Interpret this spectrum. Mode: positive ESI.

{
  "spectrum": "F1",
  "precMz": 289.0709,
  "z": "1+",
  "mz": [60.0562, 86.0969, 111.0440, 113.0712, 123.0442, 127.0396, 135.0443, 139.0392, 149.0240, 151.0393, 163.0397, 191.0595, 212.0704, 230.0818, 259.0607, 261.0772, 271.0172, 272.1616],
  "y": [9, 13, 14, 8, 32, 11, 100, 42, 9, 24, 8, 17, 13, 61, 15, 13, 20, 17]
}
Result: Neutral losses: CO to 261.0772, CH2O to 259.0607. Low-mass fragments fit 139.0392 C7H7O3+, 127.0396 C6H7O3+, 123.0442 C7H7O2+, 113.0712 C5H9N2O+, 111.0440 C6H7O2+, 86.0969 C5H12N+. No confident formula. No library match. Eluted at 0.6 min.

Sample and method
Species: Homo sapiens
Acquired on: Q Exactive
Treatment: bacteriophage therapy with antibiotics
Extract: ethanol-water (1:1)
Material: skin swab
Method: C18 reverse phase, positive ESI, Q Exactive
Clinical group: Staphylococcus aureus device infection
Time: day 8
Project: Bacteriophage
Repository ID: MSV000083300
